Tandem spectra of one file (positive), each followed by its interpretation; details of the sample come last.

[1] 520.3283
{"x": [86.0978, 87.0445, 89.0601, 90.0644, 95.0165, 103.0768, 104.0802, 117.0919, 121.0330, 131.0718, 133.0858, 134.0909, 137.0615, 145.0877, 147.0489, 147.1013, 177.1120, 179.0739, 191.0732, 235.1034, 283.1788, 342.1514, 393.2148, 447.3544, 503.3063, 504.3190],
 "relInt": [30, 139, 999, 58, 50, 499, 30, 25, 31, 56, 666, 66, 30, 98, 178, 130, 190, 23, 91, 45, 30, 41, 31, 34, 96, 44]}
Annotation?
By mass alone: 89.0601 C4H9O2+, 87.0445 C4H7O2+. Commonly read as 89.0601 (polyethylene glycol unit), though other structures fit. Formula: undetermined. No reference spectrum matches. Retention 164 s.

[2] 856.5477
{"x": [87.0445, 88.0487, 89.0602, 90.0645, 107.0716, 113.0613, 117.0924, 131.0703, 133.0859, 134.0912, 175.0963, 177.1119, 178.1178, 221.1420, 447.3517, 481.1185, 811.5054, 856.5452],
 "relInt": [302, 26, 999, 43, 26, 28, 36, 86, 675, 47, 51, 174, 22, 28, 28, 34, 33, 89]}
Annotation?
Best ion formula, uncertain: C38H82NO19+. Likely class: Organooxygen compounds. Estimated probability 0.66. Retention 169 s.
Possible structures for C38H78O19 [M+NH4]+ (probability): CCC(CO)(COCCOCCOCCOCCOCCOCCOCCOCCO)COCCOCCOCCOCCOCCOCCOCCOCCO (in silico) 0.08; OCCOCCOCCOCCOCCOCCOCCOCCOCCCCOCCOCCOCCOCCOCCOCCOCCOCCOCCO 0.04; something else 0.88
Peaks: 87.0445 C4H7O2+; 89.0602 C4H9O2+; 131.0703 C6H11O3+; 175.0963 C8H15O4+; 177.1119 C8H17O4+; 856.5452 C38H82NO19+ (precursor)

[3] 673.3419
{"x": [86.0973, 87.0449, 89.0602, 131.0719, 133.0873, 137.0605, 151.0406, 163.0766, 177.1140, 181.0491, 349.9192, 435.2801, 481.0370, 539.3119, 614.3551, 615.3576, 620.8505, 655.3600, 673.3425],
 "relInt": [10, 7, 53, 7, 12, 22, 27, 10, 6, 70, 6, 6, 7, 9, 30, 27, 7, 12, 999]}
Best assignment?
By mass alone: 137.0605 C8H9O2+, 89.0602 C4H9O2+, 87.0449 C4H7O2+. Commonly read as 89.0602 (polyethylene glycol unit), though other structures fit. Formula: undetermined. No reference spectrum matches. Retention 157 s.

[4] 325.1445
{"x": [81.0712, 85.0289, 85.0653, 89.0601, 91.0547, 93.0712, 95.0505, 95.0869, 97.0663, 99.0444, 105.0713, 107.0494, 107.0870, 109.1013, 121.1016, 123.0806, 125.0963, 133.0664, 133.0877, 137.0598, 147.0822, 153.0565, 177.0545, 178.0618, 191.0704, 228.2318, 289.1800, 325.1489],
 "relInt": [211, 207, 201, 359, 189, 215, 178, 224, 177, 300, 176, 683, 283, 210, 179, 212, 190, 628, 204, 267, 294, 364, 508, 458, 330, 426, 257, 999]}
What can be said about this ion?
By mass alone: 125.0963 C8H13O+, 123.0806 C8H11O+, 121.1016 C9H13+, 109.1013 C8H13+, 107.0494 C7H7O+, 99.0444 C5H7O2+, 91.0547 C7H7+, 89.0601 C4H9O2+, 85.0653 C5H9O+, 85.0289 C4H5O2+. Commonly read as 91.0547 (benzyl or tropylium), 89.0601 (polyethylene glycol unit), though other structures fit. Formula: undetermined. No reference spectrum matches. Retention 223 s.

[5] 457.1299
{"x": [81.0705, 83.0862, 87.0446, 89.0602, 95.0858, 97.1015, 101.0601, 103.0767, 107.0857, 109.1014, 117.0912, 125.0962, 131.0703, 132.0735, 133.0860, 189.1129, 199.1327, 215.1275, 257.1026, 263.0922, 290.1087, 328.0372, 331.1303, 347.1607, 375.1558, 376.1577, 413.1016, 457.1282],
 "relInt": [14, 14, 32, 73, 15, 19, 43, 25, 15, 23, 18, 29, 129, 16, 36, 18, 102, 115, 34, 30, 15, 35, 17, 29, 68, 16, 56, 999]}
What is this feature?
By mass alone: 131.0703 C6H11O3+, 125.0962 C8H13O+, 117.0912 C6H13O2+, 109.1014 C8H13+, 107.0857 C8H11+, 101.0601 C5H9O2+, 97.1015 C7H13+, 95.0858 C7H11+, 89.0602 C4H9O2+, 87.0446 C4H7O2+, 83.0862 C6H11+, 81.0705 C6H9+. Commonly read as 89.0602 (polyethylene glycol unit), though other structures fit. Formula: undetermined. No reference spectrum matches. Retention 220 s.

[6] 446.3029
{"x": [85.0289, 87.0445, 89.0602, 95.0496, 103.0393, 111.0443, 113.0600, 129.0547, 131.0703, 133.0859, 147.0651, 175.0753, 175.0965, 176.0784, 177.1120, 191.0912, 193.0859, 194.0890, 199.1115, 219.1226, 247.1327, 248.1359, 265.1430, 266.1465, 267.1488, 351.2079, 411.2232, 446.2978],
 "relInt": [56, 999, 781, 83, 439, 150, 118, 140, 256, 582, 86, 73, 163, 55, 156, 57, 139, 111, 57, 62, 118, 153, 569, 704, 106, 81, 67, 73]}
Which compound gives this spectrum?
By mass alone: 131.0703 C6H11O3+, 129.0547 C6H9O3+, 113.0600 C6H9O2+, 111.0443 C6H7O2+, 103.0393 C4H7O3+, 95.0496 C6H7O+, 89.0602 C4H9O2+, 87.0445 C4H7O2+, 85.0289 C4H5O2+. Commonly read as 89.0602 (polyethylene glycol unit), though other structures fit. Formula: undetermined. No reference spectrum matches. Retention 126 s.

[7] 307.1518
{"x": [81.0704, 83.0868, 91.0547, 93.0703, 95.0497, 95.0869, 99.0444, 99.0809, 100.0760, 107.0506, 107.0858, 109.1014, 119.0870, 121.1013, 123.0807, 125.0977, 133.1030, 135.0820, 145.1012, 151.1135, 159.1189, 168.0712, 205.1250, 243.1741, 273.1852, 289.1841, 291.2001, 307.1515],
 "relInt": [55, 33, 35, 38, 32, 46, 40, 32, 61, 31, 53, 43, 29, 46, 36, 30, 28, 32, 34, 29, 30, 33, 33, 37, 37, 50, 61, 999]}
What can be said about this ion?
Ion C15H24NaO5+, likely [M+Na]+ of C15H24O5; structure open. Retention 225 s.

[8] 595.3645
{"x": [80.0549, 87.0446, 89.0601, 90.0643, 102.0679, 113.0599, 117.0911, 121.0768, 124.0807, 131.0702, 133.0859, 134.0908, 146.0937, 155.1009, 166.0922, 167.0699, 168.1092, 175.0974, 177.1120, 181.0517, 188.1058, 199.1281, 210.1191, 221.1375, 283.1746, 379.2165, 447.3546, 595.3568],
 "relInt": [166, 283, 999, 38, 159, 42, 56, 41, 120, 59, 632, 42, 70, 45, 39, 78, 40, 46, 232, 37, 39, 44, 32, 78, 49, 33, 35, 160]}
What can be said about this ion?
By mass alone: 117.0911 C6H13O2+, 89.0601 C4H9O2+, 87.0446 C4H7O2+. Commonly read as 89.0601 (polyethylene glycol unit), though other structures fit. Formula: undetermined. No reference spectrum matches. Retention 233 s.

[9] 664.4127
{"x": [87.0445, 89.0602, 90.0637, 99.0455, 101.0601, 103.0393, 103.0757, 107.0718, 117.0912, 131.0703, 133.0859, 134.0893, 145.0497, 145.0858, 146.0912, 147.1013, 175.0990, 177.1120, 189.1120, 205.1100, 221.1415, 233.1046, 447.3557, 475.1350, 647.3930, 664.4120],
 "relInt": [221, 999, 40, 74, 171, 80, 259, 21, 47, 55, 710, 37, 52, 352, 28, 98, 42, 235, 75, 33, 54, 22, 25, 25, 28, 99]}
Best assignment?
Ion C29H62NO15+, likely [M+NH4]+ of C29H58O15; structure open. Estimated probability 0.77. Retention 166 s.
Possible structures for C29H58O15 [M+NH4]+ (probability): CCOC(=O)CCOCCOCCOCCOCCOCCOCCOCCOCCOCCOCCOCCOCCO 0.48; OCCOCCOCCOCCOCCOCCOCCOCCOCCOCCOCCOCCOCCOCC1CO1 0.06; CC1(C)OCC(COCOCCOCCOCCOCCOCCOCCOCCOCCOCCOCCOCCO)O1 0.04; something else 0.42
Peaks: 87.0445 C4H7O2+; 89.0602 C4H9O2+; 101.0601 C5H9O2+; 103.0393 C4H7O3+; 103.0757 C5H11O2+; 117.0912 C6H13O2+; 131.0703 C6H11O3+; 145.0497 C6H9O4+; 145.0858 C7H13O3+; 147.1013 C7H15O3+; 177.1120 C8H17O4+; 189.1120 C9H17O4+; 664.4120 C29H62NO15+ (precursor)

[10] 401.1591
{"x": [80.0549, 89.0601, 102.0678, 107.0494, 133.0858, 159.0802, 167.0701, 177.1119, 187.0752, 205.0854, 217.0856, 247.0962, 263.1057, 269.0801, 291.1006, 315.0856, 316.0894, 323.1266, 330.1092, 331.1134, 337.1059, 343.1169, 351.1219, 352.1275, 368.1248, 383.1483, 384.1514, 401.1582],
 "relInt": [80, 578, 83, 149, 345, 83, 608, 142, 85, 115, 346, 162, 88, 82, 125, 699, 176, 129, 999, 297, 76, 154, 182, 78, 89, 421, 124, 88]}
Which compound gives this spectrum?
Reads as calcium adduct ion (CaC16H29N2O7+). Estimated probability 0.58. Retention 161 s.

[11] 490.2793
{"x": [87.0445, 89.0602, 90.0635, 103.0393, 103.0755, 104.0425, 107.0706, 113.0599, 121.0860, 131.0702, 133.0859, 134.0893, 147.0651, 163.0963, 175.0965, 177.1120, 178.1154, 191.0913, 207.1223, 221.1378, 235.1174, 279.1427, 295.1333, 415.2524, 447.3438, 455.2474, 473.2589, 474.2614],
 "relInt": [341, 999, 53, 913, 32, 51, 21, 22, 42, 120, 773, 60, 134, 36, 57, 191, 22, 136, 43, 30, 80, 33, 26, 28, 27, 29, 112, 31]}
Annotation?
Ranked ion formulas (unconfirmed): C27H40NO7+ (86% of fragment height). If C27H40NO7+: assigned ions: 235.1174 C10H19O6+, 207.1223 C9H19O5+, 191.0913 C8H15O5+, 175.0965 C8H15O4+, 147.0651 C6H11O4+, 131.0702 C6H11O3+, 121.0860 C5H13O3+, 103.0393 C4H7O3+, 87.0445 C4H7O2+. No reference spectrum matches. Retention 135 s.

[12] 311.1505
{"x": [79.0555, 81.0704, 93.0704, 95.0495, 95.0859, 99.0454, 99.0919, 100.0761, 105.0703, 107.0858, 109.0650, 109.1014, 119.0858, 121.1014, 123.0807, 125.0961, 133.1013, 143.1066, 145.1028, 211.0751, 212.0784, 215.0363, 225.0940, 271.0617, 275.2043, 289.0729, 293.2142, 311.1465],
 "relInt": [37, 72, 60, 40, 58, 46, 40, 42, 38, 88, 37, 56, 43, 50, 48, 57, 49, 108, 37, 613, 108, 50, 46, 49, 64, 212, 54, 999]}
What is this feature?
By mass alone: 143.1066 C8H15O2+, 125.0961 C8H13O+, 123.0807 C8H11O+, 121.1014 C9H13+, 119.0858 C9H11+, 109.1014 C8H13+, 109.0650 C7H9O+, 107.0858 C8H11+, 105.0703 C8H9+, 100.0761 C5H10NO+, 99.0919 C5H11N2+, 95.0859 C7H11+, 95.0495 C6H7O+, 93.0704 C7H9+, 81.0704 C6H9+. Formula: undetermined. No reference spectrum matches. Retention 219 s.

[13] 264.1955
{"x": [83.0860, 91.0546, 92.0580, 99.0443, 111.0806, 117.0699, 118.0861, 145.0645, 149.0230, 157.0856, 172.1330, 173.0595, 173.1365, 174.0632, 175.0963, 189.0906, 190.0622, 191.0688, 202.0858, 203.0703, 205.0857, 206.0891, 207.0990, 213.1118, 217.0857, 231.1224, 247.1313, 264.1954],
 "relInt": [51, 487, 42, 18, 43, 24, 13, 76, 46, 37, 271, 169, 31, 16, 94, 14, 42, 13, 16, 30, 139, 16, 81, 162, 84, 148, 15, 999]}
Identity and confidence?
Ion C16H26NO2+, likely [M]+ of C16H26NO2; structure open. Estimated probability 0.77. Retention 138 s.
Peaks: 83.0860 C6H11+; 91.0546 C7H7+; 111.0806 C7H11O+; 117.0699 C9H9+; 145.0645 C10H9O+; 172.1330 C9H18NO2+ loss of C7H8; 264.1954 C16H26NO2+ (precursor)

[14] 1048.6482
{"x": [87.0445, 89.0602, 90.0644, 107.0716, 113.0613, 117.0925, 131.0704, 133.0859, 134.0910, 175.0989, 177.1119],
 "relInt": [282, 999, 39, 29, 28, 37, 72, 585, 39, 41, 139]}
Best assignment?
Tentatively OCCOCCOCCOCCOCCOCCOCCOCCOCCOCCOCCOCCOCCOCCOCCOCCOCCOCCOCCOCCOCCOCCOCCO (C46H94O24, [M+NH4]+). Estimated probability 0.67. Retention 181 s.
Possible structures for C46H94O24 [M+NH4]+ (probability): OCCOCCOCCOCCOCCOCCOCCOCCOCCOCCOCCOCCOCCOCCOCCOCCOCCOCCOCCOCCOCCOCCOCCO 0.67; something else 0.33
Peaks: 87.0445 C4H7O2+; 89.0602 C4H9O2+; 131.0704 C6H11O3+; 177.1119 C8H17O4+

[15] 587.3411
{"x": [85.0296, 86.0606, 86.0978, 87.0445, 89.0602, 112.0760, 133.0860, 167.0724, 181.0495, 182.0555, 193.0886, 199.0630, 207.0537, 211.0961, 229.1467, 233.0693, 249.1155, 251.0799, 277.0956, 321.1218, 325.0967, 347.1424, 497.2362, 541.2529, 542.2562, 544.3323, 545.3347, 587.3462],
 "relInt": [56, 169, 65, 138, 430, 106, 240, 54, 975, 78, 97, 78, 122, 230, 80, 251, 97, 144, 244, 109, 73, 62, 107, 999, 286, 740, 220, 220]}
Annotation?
By mass alone: 112.0760 C6H10NO+, 89.0602 C4H9O2+, 87.0445 C4H7O2+, 86.0606 C4H8NO+. Commonly read as 89.0602 (polyethylene glycol unit), though other structures fit. Formula: undetermined. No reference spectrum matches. Retention 140 s.

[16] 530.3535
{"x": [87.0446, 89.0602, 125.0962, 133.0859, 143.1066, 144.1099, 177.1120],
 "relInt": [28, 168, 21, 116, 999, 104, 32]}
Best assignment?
Tentatively CCCCCC(=O)OCCOCCOCCOCCOCCOCCOCCOCCOCCO (C24H48O11, [M+NH4]+). Estimated probability 0.67. Retention 234 s.
Possible structures for C24H48O11 [M+NH4]+ (probability): CCCCCC(=O)OCCOCCOCCOCCOCCOCCOCCOCCOCCO 0.67; something else 0.33
Peaks: 89.0602 C4H9O2+; 143.1066 C8H15O2+

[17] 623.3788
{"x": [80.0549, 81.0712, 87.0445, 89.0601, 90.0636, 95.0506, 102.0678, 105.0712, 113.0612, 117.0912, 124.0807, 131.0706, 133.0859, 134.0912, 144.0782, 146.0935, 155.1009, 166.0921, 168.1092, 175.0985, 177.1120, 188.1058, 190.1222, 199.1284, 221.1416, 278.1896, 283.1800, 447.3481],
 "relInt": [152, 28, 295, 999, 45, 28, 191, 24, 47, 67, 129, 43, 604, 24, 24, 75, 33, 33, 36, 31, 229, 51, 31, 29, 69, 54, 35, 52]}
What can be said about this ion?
By mass alone: 117.0912 C6H13O2+, 89.0601 C4H9O2+, 87.0445 C4H7O2+. Commonly read as 89.0601 (polyethylene glycol unit), though other structures fit. Formula: undetermined. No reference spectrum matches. Retention 233 s.

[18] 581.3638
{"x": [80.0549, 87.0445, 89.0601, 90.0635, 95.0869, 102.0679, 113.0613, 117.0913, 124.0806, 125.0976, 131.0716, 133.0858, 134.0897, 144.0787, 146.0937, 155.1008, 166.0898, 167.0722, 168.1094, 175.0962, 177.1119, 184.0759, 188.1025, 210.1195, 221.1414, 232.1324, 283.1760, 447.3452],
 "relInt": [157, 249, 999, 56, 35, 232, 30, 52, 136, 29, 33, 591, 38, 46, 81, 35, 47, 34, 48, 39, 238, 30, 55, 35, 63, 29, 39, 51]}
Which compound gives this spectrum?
By mass alone: 117.0913 C6H13O2+, 89.0601 C4H9O2+, 87.0445 C4H7O2+. Commonly read as 89.0601 (polyethylene glycol unit), though other structures fit. Formula: undetermined. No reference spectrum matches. Retention 233 s.

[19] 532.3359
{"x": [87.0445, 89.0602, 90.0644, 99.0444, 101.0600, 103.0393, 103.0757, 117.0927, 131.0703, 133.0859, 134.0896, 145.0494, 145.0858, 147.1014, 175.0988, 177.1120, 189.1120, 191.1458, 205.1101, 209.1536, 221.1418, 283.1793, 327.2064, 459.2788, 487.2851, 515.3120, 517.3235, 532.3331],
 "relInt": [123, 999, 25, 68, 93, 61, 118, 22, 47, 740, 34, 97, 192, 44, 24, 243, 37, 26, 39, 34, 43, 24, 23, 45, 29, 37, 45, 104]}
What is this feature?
Tentatively CCOC(=O)CCOCCOCCOCCOCCOCCOCCOCCOCCOCCO (C23H46O12, [M+NH4]+). Likely class: Carboxylic acids and derivatives. Estimated probability 0.62. Retention 153 s.
Possible structures for C23H46O12 [M+NH4]+ (probability): CCOC(=O)CCOCCOCCOCCOCCOCCOCCOCCOCCOCCO 0.62; OCCOCCOCCOCCOCCOCCOCCOCCOCCOCCOCC1CO1 0.06; something else 0.32
Peaks: 87.0445 C4H7O2+; 89.0602 C4H9O2+; 99.0444 C5H7O2+; 101.0600 C5H9O2+; 103.0393 C4H7O3+; 103.0757 C5H11O2+; 131.0703 C6H11O3+; 145.0494 C6H9O4+; 145.0858 C7H13O3+; 147.1014 C7H15O3+; 177.1120 C8H17O4+; 459.2788 C20H43O11+ loss of C3H7NO; 532.3331 C23H50NO12+ (precursor)

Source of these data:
Listed for the study as a whole: Homo sapiens, environmental samples
Instrument: Orbitrap (Q-Exactive)
Study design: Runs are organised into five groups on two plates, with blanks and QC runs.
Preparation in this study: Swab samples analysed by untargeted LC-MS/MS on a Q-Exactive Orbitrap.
Material: swab
